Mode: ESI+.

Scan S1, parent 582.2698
{"peakList": [[175.013,0.02],[193.045,0.01],[215.142,0.01],[223.051,0.10,"C11H12O3P+"],[271.212,0.02],[279.111,0.09,"C8H25O6P2+"],[297.124,0.02],[335.173,0.02],[397.062,0.05,"C17H19O7P2+"],[453.121,0.10,"C21H27O7P2+"],[453.146,0.02],[509.181,0.22],[520.145,0.01],[565.246,1.00,"C29H43O7P2+"],[582.272,0.22,"C29H46NO7P2+ (precursor)"]]}
Assignment: Best ion formula, uncertain: C29H46NO7P2+. Confidence 0.59. RT 204 s.

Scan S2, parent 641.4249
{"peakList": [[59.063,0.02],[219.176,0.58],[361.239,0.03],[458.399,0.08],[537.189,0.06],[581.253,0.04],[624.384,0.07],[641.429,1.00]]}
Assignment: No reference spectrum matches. Candidate ion formulas, none certain: C35H61O10+, score 0.15. RT 204 s.

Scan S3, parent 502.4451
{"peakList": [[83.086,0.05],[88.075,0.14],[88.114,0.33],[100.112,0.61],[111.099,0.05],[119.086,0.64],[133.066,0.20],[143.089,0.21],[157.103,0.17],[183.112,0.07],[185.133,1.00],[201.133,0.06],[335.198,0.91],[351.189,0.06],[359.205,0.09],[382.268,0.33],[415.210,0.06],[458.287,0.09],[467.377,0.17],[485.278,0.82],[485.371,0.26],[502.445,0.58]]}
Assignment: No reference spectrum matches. No confident formula. Small ions: 119.086 C9H11+, 100.112 C6H14N+, 88.075 C4H10NO+, 83.086 C6H11+. RT 207 s.

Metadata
Source: Homo sapiens
Study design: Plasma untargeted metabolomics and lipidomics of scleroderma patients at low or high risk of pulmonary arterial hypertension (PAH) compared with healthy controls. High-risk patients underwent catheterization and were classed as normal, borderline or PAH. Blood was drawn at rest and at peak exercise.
Material: plasma
Clinical group: healthy control
Treatment: rest
Method: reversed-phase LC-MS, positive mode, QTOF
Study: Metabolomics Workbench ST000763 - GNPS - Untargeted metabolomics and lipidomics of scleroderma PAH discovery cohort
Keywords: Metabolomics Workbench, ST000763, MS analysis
